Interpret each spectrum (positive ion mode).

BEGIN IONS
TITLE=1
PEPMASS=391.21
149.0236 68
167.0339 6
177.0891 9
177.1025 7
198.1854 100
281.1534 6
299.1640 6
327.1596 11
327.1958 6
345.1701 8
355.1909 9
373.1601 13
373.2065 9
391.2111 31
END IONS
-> Not annotated. RT 7.0 min.

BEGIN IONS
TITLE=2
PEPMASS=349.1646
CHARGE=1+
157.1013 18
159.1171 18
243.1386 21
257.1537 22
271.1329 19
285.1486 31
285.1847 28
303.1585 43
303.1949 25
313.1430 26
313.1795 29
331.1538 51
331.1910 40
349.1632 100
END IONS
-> By mass alone: 159.1171 C12H15+. RT 7.0 min.

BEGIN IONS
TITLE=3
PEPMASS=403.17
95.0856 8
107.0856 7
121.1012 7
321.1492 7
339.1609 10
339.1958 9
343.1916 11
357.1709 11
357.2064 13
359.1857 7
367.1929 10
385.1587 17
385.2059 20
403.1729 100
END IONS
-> Reads as calcium adduct ion (CaC17H33NO5S+). RT 7.0 min.

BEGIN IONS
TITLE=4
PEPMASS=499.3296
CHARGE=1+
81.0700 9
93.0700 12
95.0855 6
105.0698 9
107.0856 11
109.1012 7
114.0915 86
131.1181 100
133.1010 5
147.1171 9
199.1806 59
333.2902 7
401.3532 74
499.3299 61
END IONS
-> By mass alone: 147.1171 C11H15+, 133.1010 C10H13+, 131.1181 C6H15N2O+, 114.0915 C6H12NO+, 109.1012 C8H13+, 107.0856 C8H11+, 105.0698 C8H9+, 95.0855 C7H11+, 93.0700 C7H9+, 81.0700 C6H9+. RT 7.0 min.

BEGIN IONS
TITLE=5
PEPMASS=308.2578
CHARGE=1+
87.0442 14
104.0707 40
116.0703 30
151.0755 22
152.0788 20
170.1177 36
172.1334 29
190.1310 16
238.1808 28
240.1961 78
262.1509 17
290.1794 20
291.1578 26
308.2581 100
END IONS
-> By mass alone: 172.1334 C9H18NO2+, 170.1177 C9H16NO2+, 116.0703 C5H10NO2+, 104.0707 C4H10NO2+, 87.0442 C4H7O2+. RT 7.0 min.

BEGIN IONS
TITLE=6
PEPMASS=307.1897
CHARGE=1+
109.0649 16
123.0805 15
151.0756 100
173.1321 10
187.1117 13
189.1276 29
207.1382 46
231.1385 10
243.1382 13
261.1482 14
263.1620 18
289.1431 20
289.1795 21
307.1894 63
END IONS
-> By mass alone: 173.1321 C13H17+, 151.0756 C9H11O2+, 123.0805 C8H11O+, 109.0649 C7H9O+. RT 7.0 min.

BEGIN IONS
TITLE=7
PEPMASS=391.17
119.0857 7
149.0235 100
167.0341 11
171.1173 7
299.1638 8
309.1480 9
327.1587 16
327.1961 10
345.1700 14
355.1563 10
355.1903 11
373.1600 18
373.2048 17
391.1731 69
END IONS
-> Reads as calcium adduct ion (CaC16H33NO5S+). RT 7.0 min.

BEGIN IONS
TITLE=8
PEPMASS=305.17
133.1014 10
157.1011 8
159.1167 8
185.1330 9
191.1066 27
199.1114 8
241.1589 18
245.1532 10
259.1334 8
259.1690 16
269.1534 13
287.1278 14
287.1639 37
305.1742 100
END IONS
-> Reads as calcium adduct ion (CaC13H31NO2S+). RT 7.1 min.

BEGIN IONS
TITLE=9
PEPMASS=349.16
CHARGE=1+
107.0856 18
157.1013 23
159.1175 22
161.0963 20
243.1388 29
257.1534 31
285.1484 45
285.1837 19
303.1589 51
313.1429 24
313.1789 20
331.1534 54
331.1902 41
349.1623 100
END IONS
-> Reads as calcium adduct ion (CaC14H31NO4S+). RT 7.1 min.

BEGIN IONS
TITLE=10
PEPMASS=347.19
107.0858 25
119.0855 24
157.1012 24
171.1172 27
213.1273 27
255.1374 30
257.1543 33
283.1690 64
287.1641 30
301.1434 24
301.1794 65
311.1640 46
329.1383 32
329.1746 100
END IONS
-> By mass alone: 171.1172 C13H15+, 119.0855 C9H11+, 107.0858 C8H11+. RT 7.1 min.

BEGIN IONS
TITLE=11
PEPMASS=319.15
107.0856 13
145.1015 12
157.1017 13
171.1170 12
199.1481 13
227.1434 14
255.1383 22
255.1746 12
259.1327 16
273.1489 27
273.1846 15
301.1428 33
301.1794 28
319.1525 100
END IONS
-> By mass alone: 107.0856 C8H11+. RT 7.1 min.

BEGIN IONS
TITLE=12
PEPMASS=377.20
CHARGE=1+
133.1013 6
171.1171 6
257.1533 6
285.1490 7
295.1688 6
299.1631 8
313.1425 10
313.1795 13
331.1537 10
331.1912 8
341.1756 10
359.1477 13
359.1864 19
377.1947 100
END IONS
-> Reads as calcium adduct ion (CaC17H36NO3Cl+). RT 7.2 min.

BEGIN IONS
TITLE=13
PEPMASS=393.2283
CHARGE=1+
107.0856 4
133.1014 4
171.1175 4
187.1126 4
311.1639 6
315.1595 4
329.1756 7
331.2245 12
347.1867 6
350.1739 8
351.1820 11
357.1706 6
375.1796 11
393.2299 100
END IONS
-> By mass alone: 171.1175 C13H15+, 133.1014 C10H13+, 107.0856 C8H11+. RT 7.2 min.

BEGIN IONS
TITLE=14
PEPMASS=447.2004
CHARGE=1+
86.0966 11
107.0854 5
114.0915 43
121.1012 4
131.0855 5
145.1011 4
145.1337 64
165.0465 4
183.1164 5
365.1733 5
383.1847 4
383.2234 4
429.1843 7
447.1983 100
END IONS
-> By mass alone: 145.1337 C7H17N2O+, 131.0855 C10H11+, 121.1012 C9H13+, 114.0915 C6H12NO+, 107.0854 C8H11+, 86.0966 C5H12N+. RT 7.3 min.

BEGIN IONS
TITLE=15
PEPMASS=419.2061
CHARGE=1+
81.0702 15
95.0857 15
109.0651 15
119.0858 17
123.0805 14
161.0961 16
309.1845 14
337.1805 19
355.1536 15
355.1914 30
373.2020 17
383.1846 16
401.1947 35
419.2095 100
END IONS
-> By mass alone: 123.0805 C8H11O+, 119.0858 C9H11+, 109.0651 C7H9O+, 95.0857 C7H11+, 81.0702 C6H9+. RT 7.3 min.

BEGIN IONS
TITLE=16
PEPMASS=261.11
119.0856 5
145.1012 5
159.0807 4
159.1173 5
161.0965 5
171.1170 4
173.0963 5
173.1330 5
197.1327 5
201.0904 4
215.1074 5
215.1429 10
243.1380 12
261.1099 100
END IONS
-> By mass alone: 159.1173 C12H15+, 119.0856 C9H11+. RT 7.3 min.

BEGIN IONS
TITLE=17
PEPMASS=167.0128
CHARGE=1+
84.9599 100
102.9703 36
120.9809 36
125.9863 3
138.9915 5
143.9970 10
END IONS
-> Likely inorganic or metal-containing ion. RT 7.3 min.

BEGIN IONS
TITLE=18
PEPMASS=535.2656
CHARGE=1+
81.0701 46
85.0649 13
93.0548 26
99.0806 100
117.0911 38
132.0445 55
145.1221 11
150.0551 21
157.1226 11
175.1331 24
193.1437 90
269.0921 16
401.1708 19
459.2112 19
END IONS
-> By mass alone: 157.1226 C9H17O2+, 145.1221 C8H17O2+, 117.0911 C6H13O2+, 99.0806 C6H11O+, 93.0548 C3H9O3+, 85.0649 C5H9O+, 81.0701 C6H9+. RT 7.3 min.

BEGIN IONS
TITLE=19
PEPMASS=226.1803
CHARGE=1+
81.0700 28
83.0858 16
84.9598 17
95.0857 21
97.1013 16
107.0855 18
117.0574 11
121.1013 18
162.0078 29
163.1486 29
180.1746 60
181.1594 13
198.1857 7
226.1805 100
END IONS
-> By mass alone: 163.1486 C12H19+, 121.1013 C9H13+, 107.0855 C8H11+, 97.1013 C7H13+, 95.0857 C7H11+, 83.0858 C6H11+, 81.0700 C6H9+. RT 7.3 min.

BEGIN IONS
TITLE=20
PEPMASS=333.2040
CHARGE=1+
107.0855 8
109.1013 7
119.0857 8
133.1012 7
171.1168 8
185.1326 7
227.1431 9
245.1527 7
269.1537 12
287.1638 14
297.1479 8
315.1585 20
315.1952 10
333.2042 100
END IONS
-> By mass alone: 171.1168 C13H15+, 133.1012 C10H13+, 119.0857 C9H11+, 109.1013 C8H13+, 107.0855 C8H11+. RT 7.3 min.

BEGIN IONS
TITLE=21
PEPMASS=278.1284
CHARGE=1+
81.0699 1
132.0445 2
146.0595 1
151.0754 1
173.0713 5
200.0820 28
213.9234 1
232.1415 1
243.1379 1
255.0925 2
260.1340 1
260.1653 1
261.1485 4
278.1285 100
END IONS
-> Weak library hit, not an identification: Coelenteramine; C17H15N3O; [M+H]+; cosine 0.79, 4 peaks. RT 7.4 min.

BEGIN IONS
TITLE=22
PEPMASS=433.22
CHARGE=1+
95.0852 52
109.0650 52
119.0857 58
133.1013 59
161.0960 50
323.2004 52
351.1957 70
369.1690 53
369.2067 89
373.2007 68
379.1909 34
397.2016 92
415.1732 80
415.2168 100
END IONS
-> By mass alone: 133.1013 C10H13+, 119.0857 C9H11+, 109.0650 C7H9O+, 95.0852 C7H11+. RT 7.4 min.

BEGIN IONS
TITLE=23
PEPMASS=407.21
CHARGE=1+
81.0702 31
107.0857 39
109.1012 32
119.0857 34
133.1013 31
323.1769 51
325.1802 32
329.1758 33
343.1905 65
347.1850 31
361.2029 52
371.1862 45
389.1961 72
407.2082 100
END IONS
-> By mass alone: 133.1013 C10H13+, 119.0857 C9H11+, 109.1012 C8H13+, 107.0857 C8H11+, 81.0702 C6H9+. RT 7.4 min.

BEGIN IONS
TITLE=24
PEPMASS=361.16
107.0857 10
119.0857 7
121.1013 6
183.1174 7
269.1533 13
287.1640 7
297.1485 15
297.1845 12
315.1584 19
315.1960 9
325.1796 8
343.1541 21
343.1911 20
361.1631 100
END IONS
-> By mass alone: 121.1013 C9H13+, 119.0857 C9H11+, 107.0857 C8H11+. RT 7.4 min.

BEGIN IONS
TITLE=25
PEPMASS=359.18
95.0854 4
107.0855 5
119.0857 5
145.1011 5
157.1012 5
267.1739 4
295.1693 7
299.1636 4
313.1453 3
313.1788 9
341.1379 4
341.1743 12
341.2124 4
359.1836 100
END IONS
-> Reads as calcium adduct ion (CaC16H33NO3S+). RT 7.4 min.

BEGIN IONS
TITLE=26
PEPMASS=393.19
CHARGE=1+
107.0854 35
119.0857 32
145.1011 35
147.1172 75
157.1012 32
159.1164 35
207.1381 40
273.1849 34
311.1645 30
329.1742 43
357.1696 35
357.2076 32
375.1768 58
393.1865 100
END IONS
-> By mass alone: 147.1172 C11H15+, 119.0857 C9H11+, 107.0854 C8H11+. RT 7.4 min.

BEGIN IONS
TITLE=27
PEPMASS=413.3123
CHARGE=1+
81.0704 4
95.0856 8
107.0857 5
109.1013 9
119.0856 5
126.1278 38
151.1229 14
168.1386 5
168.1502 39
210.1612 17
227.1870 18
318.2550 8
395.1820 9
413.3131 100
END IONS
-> By mass alone: 168.1502 C9H18N3+, 168.1386 C10H18NO+, 151.1229 C9H15N2+, 126.1278 C8H16N+, 119.0856 C9H11+, 109.1013 C8H13+, 107.0857 C8H11+, 95.0856 C7H11+, 81.0704 C6H9+. RT 7.4 min.

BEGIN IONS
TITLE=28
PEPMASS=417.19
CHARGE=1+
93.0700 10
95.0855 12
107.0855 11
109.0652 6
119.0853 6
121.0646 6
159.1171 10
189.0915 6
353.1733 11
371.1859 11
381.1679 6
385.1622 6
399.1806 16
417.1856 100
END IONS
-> By mass alone: 159.1171 C12H15+, 121.0646 C8H9O+, 119.0853 C9H11+, 109.0652 C7H9O+, 107.0855 C8H11+, 95.0855 C7H11+, 93.0700 C7H9+. RT 7.5 min.

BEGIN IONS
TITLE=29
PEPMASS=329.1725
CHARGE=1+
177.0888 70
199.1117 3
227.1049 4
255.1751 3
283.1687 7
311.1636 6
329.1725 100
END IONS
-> Unassigned. RT 7.5 min.

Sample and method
Source given for the study: environmental samples
Acquired on: Q Exactive
Study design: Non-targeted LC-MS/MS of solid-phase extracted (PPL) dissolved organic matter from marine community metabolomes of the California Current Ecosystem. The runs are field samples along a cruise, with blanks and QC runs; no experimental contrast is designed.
Run details: material: seawater dissolved organic matter; method: C18 reverse phase, positive ESI, Q Exactive; extract: PPL solid-phase extraction, methanol elution
Data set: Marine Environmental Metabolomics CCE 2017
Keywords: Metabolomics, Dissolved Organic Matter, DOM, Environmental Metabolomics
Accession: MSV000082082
